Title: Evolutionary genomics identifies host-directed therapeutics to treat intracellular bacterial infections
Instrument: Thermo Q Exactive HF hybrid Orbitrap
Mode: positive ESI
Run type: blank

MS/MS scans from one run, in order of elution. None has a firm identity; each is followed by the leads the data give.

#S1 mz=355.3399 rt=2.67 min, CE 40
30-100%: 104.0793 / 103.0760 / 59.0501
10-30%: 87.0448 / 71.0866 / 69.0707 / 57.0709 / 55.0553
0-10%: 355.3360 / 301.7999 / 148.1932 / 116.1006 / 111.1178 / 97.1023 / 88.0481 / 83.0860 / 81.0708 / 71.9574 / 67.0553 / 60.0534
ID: The ion is C22H44NO2+. The selected precursor is its M+1 isotope peak. (p = 0.97) The spectrum may be mixed.

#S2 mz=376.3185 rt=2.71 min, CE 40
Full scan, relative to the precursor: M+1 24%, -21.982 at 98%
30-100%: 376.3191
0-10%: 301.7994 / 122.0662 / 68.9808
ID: The ion is C22H43NNaO2+. Another ion of the same compound would help confirm this.

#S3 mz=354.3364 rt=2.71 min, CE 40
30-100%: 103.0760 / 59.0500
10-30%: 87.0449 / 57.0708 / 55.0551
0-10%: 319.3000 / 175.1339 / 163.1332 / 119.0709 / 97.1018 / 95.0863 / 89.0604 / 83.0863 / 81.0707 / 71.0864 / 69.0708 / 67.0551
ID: Ion formula probably C22H44NO2+. (p = 0.50) The spectrum may be mixed.
Annotated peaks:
m/z 55.0551 C4H7+
m/z 57.0708 C4H9+
m/z 59.0500 C3H7O+
m/z 67.0551 C5H7+
m/z 69.0708 C5H9+
m/z 81.0707 C6H9+
m/z 83.0863 C6H11+
m/z 87.0449 C4H7O2+
m/z 95.0863 C7H11+
m/z 97.1018 C7H13+
m/z 103.0760 C5H11O2+

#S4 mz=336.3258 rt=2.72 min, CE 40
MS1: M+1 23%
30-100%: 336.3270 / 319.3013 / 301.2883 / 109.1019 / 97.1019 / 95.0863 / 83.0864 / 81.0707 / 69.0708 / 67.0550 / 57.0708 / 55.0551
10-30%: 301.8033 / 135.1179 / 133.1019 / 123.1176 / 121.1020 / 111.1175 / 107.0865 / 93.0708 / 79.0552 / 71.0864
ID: Tentatively the lipid FA 22:2 amide (C22H41NO, [M+H]+). (p = 0.92).
Annotated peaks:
m/z 55.0551 C4H7+
m/z 57.0708 C4H9+
m/z 67.0550 C5H7+
m/z 69.0708 C5H9+
m/z 71.0864 C5H11+
m/z 79.0552 C6H7+
m/z 81.0707 C6H9+
m/z 83.0864 C6H11+
m/z 93.0708 C7H9+
m/z 95.0863 C7H11+
m/z 97.1019 C7H13+
m/z 107.0865 C8H11+
m/z 109.1019 C8H13+
m/z 111.1175 C8H15+
m/z 121.1020 C9H13+
m/z 123.1176 C9H15+
m/z 133.1019 C10H13+
m/z 135.1179 C10H15+
m/z 319.3013 C22H39O+ loss of NH3
m/z 336.3270 C22H42NO+ (precursor)

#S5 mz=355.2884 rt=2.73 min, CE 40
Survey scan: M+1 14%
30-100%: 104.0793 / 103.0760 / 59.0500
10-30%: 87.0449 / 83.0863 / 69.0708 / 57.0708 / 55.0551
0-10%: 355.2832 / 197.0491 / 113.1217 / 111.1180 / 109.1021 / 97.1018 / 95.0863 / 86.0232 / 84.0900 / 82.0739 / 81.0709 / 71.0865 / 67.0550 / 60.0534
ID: Ion C17H40NO6+, likely [M+NH4]+ of C17H36O6; structure open. Class: Organooxygen compounds. The selected precursor is its M+1 isotope peak. (p = 0.88)

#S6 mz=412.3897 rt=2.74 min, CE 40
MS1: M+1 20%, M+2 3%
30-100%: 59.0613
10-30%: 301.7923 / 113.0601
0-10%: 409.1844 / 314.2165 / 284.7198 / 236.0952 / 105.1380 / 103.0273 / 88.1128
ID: Formula candidates: C24H50N3O2+, score 0.51. If right, neutral C24H49N3O2, [M+H]+. Assuming C24H50N3O2+: assigned ions: 113.0601 C6H9O2+, 88.1128 C5H14N+, 59.0613 C2H7N2+.

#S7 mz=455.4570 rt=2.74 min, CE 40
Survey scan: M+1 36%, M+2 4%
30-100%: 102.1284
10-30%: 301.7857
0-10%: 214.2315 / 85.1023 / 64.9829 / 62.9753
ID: Formula candidates: C28H59N2O2+, score 0.13. By mass alone: 102.1284 C6H16N+.

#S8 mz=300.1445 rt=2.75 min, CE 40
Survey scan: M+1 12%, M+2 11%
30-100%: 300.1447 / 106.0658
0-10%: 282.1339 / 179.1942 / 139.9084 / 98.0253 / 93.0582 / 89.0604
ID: Formula candidates: C14H22NO6+, score 0.83. If right, neutral C14H21NO6, [M+H]+. Assuming C14H22NO6+: fragments: 106.0658 C7H8N+, 89.0604 C4H9O2+.

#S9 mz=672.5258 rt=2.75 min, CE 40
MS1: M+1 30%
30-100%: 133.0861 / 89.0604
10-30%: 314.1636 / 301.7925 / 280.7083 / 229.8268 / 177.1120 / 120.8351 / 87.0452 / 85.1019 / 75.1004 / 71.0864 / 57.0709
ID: [M+NH4]+ of C34H70O11; a weak lead is CCCCCCCCCCCCCCOCCOCCOCCOCCOCCOCCOCCOCCOCCOCCO or something close to it. Class: Organooxygen compounds. (p = 0.53).
Annotated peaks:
m/z 57.0709 C4H9+
m/z 71.0864 C5H11+
m/z 85.1019 C6H13+
m/z 87.0452 C4H7O2+
m/z 89.0604 C4H9O2+
m/z 133.0861 C6H13O3+
Chance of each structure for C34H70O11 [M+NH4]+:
0.46 CCCCCCCCCCCCCCOCCOCCOCCOCCOCCOCCOCCOCCOCCOCCO
0.54 something else

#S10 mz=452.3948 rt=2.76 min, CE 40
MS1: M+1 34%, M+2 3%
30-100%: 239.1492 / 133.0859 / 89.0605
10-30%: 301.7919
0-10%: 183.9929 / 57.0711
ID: The ion is C24H54NO6+. Class: Organooxygen compounds. (p = 0.99).
Annotated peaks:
m/z 57.0711 C4H9+

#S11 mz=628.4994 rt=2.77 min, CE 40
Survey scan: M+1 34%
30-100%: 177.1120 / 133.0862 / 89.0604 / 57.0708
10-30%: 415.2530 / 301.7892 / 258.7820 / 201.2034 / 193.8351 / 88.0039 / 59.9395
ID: Ion C32H70NO10+, likely [M+NH4]+ of C32H66O10; structure open. Class: Organooxygen compounds. A better scan would help confirm this. (p = 0.92).
Annotated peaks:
m/z 57.0708 C4H9+
m/z 89.0604 C4H9O2+
m/z 133.0862 C6H13O3+
Chance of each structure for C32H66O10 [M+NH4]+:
0.45 CCCCCCCCCCCCCCOCCOCCOCCOCCOCCOCCOCCOCCOCCO
0.55 something else

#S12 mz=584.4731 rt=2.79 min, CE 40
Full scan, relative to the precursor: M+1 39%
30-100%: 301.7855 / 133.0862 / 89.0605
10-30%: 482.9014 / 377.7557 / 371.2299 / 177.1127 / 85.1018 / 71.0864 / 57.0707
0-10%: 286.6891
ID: [M+NH4]+ of C30H62O9; a weak lead is CCCCCCCCCCCCCCOCCOCCOCCOCCOCCOCCOCCOCCO or something close to it. Class: Organooxygen compounds. (p = 0.52).
Annotated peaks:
m/z 57.0707 C4H9+
m/z 71.0864 C5H11+
m/z 85.1018 C6H13+
m/z 89.0605 C4H9O2+
m/z 133.0862 C6H13O3+
m/z 177.1127 C8H17O4+
m/z 371.2299 C16H35O9+
Chance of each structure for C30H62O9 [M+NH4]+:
0.42 CCCCCCCCCCCCCCOCCOCCOCCOCCOCCOCCOCCOCCO
0.58 something else

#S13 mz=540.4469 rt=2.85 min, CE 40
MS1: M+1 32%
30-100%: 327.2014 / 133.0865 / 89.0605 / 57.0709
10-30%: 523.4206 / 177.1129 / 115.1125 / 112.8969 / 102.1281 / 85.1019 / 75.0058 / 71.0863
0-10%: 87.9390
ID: [M+NH4]+ of C28H58O8; a weak lead is CCCCCCCCCCCCCCOCCOCCOCCOCCOCCOCCOCCO or something close to it. Class: Organooxygen compounds. (p = 0.58).
Annotated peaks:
m/z 57.0709 C4H9+
m/z 71.0863 C5H11+
m/z 85.1019 C6H13+
m/z 115.1125 C7H15O+
Chance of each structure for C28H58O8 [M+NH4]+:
0.58 CCCCCCCCCCCCCCOCCOCCOCCOCCOCCOCCOCCO
0.42 something else

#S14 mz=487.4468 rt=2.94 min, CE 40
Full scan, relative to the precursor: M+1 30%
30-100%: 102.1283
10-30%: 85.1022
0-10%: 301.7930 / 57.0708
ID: Formula candidates: C28H59N2O4+, score 0.85. Assuming C28H59N2O4+: peaks explained: 102.1283 C6H16N+, 85.1022 C6H13+, 57.0708 C4H9+.

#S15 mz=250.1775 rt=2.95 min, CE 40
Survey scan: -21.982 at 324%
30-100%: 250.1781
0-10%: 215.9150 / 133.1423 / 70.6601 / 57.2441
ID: The ion is C13H25NNaO2+. Another ion of the same compound would help confirm this.

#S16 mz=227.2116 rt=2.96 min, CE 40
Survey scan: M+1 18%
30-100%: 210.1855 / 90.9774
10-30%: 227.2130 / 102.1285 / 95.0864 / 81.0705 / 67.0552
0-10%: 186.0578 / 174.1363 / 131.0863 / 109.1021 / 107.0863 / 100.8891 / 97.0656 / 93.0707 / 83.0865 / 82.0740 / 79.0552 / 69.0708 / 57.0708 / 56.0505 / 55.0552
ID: Ion C13H27N2O+, likely [M+H]+ of C13H26N2O; structure open.

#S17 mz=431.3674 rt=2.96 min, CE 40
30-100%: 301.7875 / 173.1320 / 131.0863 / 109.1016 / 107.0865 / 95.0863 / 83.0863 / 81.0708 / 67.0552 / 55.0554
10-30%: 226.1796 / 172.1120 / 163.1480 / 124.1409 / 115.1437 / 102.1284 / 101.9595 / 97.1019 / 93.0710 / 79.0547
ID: By mass alone: 131.0863 C10H11+, 109.1016 C8H13+, 107.0865 C8H11+, 102.1284 C6H16N+, 97.1019 C7H13+, 95.0863 C7H11+, 93.0710 C7H9+, 83.0863 C6H11+, 81.0708 C6H9+, 79.0547 C6H7+, 67.0552 C5H7+. The spectrum may be mixed.

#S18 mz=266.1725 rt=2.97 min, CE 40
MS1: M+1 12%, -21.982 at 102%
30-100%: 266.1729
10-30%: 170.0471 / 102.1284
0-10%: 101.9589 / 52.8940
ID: The ion is C13H25NNaO3+. Another ion of the same compound would help confirm this.

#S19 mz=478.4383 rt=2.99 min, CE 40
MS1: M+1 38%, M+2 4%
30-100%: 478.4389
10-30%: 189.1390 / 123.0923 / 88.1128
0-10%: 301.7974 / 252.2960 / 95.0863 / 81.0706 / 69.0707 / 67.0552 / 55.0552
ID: Formula candidates: C29H56N3O2+, score 0.09. By mass alone: 123.0923 C7H11N2+, 95.0863 C7H11+, 88.1128 C5H14N+, 81.0706 C6H9+, 69.0707 C5H9+, 67.0552 C5H7+, 55.0552 C4H7+.

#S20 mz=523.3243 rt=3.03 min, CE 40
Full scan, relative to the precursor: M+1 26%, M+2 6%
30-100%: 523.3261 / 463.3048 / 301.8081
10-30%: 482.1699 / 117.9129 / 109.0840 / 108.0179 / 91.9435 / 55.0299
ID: The ion is C27H48NaO8+. Another ion of the same compound would help confirm this.

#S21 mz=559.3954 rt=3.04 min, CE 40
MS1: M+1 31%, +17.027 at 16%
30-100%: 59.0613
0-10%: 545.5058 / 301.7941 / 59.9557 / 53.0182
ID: Ion formula probably C29H55N2O8+. Another ion of the same compound would help confirm this. (p = 0.87).
Annotated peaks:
m/z 59.0613 C2H7N2+

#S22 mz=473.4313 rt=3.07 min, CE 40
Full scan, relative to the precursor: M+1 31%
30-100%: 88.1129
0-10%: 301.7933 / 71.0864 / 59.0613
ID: Formula candidates: C27H57N2O4+, score 0.65. Assuming C27H57N2O4+: peaks explained: 88.1129 C5H14N+, 59.0613 C2H7N2+.
